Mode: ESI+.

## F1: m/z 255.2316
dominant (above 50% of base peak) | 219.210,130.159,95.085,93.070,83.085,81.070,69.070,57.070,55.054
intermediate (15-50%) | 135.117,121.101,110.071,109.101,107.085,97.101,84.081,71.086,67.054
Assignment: Neutral losses: 2 H2O to 219.210. By mass alone: 109.101 C8H13+, 97.101 C7H13+, 95.085 C7H11+, 83.085 C6H11+, 81.070 C6H9+, 71.086 C5H11+, 69.070 C5H9+, 67.054 C5H7+, 57.070 C4H9+, 55.054 C4H7+. tR 351 s.

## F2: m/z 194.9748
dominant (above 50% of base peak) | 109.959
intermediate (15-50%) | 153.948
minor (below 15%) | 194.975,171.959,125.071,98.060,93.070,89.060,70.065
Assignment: Reads as inorganic or metal-containing ion. A better scan would help confirm this. Estimated probability 0.78. tR 353 s.

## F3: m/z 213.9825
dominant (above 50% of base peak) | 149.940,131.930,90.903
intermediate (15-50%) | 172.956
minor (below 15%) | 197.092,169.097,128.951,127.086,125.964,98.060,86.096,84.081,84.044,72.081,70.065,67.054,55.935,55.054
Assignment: Reads as inorganic or metal-containing ion. Estimated probability 0.80. tR 354 s.

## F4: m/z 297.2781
dominant (above 50% of base peak) | 265.252 [C18H33O+],247.242 [C18H31+],97.101 [C7H13+],95.085 [C7H11+],83.085 [C6H11+],81.070 [C6H9+],69.070 [C5H9+],57.070 [C4H9+],55.054 [C4H7+]
intermediate (15-50%) | 149.132 [C11H17+],135.117 [C10H15+],121.101 [C9H13+],109.101 [C8H13+],107.085 [C8H11+],93.070 [C7H9+],79.054 [C6H7+],71.085 [C5H11+],67.054 [C5H7+]
Assignment: A weak lead: FA 18:1 methyl ester, C19H36O2, [M+H]+. Estimated probability 0.65. tR 358 s.

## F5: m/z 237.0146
dominant (above 50% of base peak) | 237.015 [C10H9N2OS2+ (precursor)],177.011 [C8H5N2OS+],152.016 [C7H6NOS+],61.011 [C2H5S+]
intermediate (15-50%) | 86.006 [C3H4NS+]
minor (below 15%) | 193.973,191.027 [C9H7N2OS+],164.016 [C8H6NOS+],120.081,81.070
Assignment: Tentatively 2-(4,5-dihydro-1,3-thiazol-2-yl)-1,3-benzothiazol-6-ol, Oc1ccc2nc(C3=NCCS3)sc2c1 (C10H8N2OS2, [M+H]+). Likely class: Benzothiazoles. Estimated probability 0.52. tR 359 s.
Candidates for C10H8N2OS2 [M+H]+, with the chance of each: 2-(4,5-dihydro-1,3-thiazol-2-yl)-1,3-benzothiazol-6-ol, Oc1ccc2nc(C3=NCCS3)sc2c1: 0.52; 2-(4,5-dihydro-1,3-thiazol-2-yl)-1,2-benzothiazol-3-one, O=c1c2ccccc2sn1C1=NCCS1: 0.04; 2-(4,5-dihydro-1,3-thiazol-2-yl)-1,3-benzothiazol-4-ol, Oc1cccc2sc(C3=NCCS3)nc12: 0.04; something else: 0.40

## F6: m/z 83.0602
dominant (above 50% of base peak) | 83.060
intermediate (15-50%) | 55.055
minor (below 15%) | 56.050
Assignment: Ion C4H7N2+, likely [M+H]+ of C4H6N2; structure open. tR 360 s.

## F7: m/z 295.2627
dominant (above 50% of base peak) | 263.237 [C18H31O+],245.226 [C18H29+],97.101 [C7H13+],95.085 [C7H11+],83.085 [C6H11+],81.070 [C6H9+],69.070 [C5H9+],67.054 [C5H7+],55.055 [C4H7+]
intermediate (15-50%) | 161.132 [C12H17+],133.101 [C10H13+],121.101 [C9H13+],119.085 [C9H11+],109.101 [C8H13+],107.085 [C8H11+],93.070 [C7H9+],91.054 [C7H7+],57.070 [C4H9+]
Assignment: A weak lead: FA 18:1;O methyl ester, C19H36O3, [M+H-H2O]+. Estimated probability 0.66. tR 360 s.

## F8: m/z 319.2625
dominant (above 50% of base peak) | 319.263 [C21H35O2+ (precursor)]
intermediate (15-50%) | 287.237 [C20H31O+],147.116 [C11H15+],135.117 [C10H15+],133.101 [C10H13+],121.101 [C9H13+],119.085 [C9H11+],107.085 [C8H11+],105.070 [C8H9+],95.085 [C7H11+],93.070 [C7H9+],91.054 [C7H7+],81.070 [C6H9+],79.054 [C6H7+],67.054 [C5H7+]
minor (below 15%) | 269.226 [C20H29+],131.085 [C10H11+],69.070 [C5H9+]
Assignment: A weak lead: FA 20:3;O methyl ester, C21H36O3, [M+H-H2O]+. Estimated probability 0.74. tR 361 s.

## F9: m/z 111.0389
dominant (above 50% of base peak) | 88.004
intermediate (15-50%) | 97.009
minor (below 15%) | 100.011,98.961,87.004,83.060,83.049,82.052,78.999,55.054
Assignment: Not annotated. tR 361 s.

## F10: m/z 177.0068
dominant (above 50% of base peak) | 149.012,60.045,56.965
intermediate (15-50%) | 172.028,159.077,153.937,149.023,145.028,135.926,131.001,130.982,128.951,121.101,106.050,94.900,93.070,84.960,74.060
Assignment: Reads as calcium adduct ion (CaC4H9O5+). A better scan would help confirm this. Estimated probability 0.73. tR 362 s.

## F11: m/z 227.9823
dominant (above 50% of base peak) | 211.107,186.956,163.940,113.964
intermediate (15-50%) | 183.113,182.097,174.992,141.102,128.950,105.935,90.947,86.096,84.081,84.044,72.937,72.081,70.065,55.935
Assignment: Reads as inorganic or metal-containing ion. Estimated probability 0.80. tR 363 s.

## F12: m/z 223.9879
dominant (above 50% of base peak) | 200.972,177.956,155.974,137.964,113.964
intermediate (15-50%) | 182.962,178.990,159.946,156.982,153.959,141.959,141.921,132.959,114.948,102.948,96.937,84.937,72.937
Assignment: Reads as inorganic or metal-containing ion. Estimated probability 0.80. tR 364 s.

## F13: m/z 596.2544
dominant (above 50% of base peak) | 462.267,126.022 [C2H8NO3S+]
intermediate (15-50%) | 337.253 [C24H33O+],209.132 [C16H17+]
minor (below 15%) | 480.274,411.382,319.241 [C24H31+],208.064 [C7H14NO4S+],199.148 [C15H19+],157.101 [C12H13+],145.101 [C11H13+],143.086 [C11H11+],133.101 [C10H13+],107.086 [C8H11+],105.070 [C8H9+],93.070 [C7H9+],88.039 [C3H6NO2+],84.081 [C5H10N+]
Assignment: Ion formula probably C26H46NO10S2+. Likely class: Steroids and steroid derivatives. Estimated probability 0.90. tR 364 s.

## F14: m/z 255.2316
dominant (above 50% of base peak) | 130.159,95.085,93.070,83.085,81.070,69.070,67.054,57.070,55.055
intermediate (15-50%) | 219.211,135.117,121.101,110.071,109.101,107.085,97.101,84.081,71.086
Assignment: Neutral losses: 2 H2O to 219.211. By mass alone: 109.101 C8H13+, 97.101 C7H13+, 95.085 C7H11+, 83.085 C6H11+, 81.070 C6H9+, 71.086 C5H11+, 69.070 C5H9+, 67.054 C5H7+, 57.070 C4H9+, 55.055 C4H7+. tR 365 s.

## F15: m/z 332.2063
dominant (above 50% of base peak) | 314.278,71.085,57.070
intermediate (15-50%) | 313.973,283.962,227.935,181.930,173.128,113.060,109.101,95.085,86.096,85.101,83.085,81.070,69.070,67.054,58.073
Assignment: By mass alone: 173.128 C8H17N2O2+, 113.060 C6H9O2+, 109.101 C8H13+, 95.085 C7H11+, 86.096 C5H12N+, 85.101 C6H13+, 83.085 C6H11+, 81.070 C6H9+, 71.085 C5H11+, 69.070 C5H9+, 67.054 C5H7+, 57.070 C4H9+. Often a marker: 86.096 (leucine or isoleucine immonium); isomers are possible. tR 365 s.

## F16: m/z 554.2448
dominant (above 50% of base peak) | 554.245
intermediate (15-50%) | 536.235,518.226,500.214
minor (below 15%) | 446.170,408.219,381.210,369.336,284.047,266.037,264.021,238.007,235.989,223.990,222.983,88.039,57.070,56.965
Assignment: Neutral losses: H2O to 536.235, 3 H2O to 500.214. By mass alone: 88.039 C3H6NO2+. tR 365 s.

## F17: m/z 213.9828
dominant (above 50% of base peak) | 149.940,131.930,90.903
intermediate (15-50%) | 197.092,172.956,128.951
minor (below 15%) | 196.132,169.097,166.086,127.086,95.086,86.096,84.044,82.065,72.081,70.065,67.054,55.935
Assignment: Reads as inorganic or metal-containing ion. Estimated probability 0.80. tR 365 s.

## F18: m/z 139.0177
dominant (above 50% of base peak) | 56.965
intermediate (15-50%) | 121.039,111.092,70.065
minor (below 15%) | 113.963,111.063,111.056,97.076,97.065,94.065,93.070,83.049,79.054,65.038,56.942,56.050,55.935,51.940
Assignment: Reads as inorganic or metal-containing ion. A better scan would help confirm this. Estimated probability 0.78. tR 365 s.

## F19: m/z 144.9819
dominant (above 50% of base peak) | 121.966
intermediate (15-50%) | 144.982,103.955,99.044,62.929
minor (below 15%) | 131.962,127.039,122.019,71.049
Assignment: Reads as inorganic or metal-containing ion. A better scan would help confirm this. Estimated probability 0.78. tR 366 s.

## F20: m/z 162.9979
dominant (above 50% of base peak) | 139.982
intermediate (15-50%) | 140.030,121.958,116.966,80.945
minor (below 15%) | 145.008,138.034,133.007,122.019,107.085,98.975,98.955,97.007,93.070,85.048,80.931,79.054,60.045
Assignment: Reads as inorganic or metal-containing ion. A better scan would help confirm this. Estimated probability 0.78. tR 367 s.

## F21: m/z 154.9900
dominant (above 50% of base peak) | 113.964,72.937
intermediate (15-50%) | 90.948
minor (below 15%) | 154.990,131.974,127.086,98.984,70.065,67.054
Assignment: Reads as inorganic or metal-containing ion. Estimated probability 0.80. tR 367 s.

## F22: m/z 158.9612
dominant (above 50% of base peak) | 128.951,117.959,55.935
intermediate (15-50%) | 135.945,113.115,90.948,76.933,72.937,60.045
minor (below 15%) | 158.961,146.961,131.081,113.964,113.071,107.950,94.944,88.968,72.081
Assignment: Reads as iron adduct ion (FeC3H5NO3+). Estimated probability 0.97. tR 367 s.

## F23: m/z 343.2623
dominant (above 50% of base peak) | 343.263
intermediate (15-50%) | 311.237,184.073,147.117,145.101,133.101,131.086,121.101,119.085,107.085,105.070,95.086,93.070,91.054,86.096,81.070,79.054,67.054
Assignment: Neutral losses: CH4O to 311.237. By mass alone: 147.117 C11H15+, 145.101 C11H13+, 133.101 C10H13+, 131.086 C10H11+, 121.101 C9H13+, 119.085 C9H11+, 107.085 C8H11+, 105.070 C8H9+, 95.086 C7H11+, 93.070 C7H9+, 91.054 C7H7+, 86.096 C5H12N+, 81.070 C6H9+, 79.054 C6H7+, 67.054 C5H7+. Often a marker: 91.054 (benzyl or tropylium); isomers are possible. tR 368 s.

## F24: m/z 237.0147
dominant (above 50% of base peak) | 237.015 [C10H9N2OS2+ (precursor)],177.011 [C8H5N2OS+],152.016 [C7H6NOS+],61.011 [C2H5S+]
intermediate (15-50%) | 86.006 [C3H4NS+]
minor (below 15%) | 193.973,191.027 [C9H7N2OS+],166.086,164.016 [C8H6NOS+],120.081,110.071,95.085,93.070,81.070,69.070
Assignment: Tentatively 2-(4,5-dihydro-1,3-thiazol-2-yl)-1,3-benzothiazol-6-ol, Oc1ccc2nc(C3=NCCS3)sc2c1 (C10H8N2OS2, [M+H]+). Likely class: Benzothiazoles. Estimated probability 0.52. tR 370 s.
Candidates for C10H8N2OS2 [M+H]+, with the chance of each: 2-(4,5-dihydro-1,3-thiazol-2-yl)-1,3-benzothiazol-6-ol, Oc1ccc2nc(C3=NCCS3)sc2c1: 0.52; 2-(4,5-dihydro-1,3-thiazol-2-yl)-1,2-benzothiazol-3-one, O=c1c2ccccc2sn1C1=NCCS1: 0.04; 2-(4,5-dihydro-1,3-thiazol-2-yl)-1,3-benzothiazol-4-ol, Oc1cccc2sc(C3=NCCS3)nc12: 0.04; something else: 0.40

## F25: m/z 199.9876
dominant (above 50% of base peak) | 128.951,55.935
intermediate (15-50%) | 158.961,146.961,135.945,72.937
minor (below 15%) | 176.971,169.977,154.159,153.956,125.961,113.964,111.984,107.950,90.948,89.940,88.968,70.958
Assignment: Reads as inorganic or metal-containing ion. Estimated probability 0.80. tR 370 s.

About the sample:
Organism or sample type: Mus musculus
Mass spectrometer: Q Exactive
Study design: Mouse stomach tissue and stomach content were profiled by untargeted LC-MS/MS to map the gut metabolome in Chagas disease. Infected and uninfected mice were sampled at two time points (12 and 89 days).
This injection: health: Chagas disease (infected); stomach position: left; material: stomach tissue; time: 89 days; method: C8 reverse phase, positive ESI, Q Exactive Plus, ddMS2
Title: Mice GIMap Stomach Positive
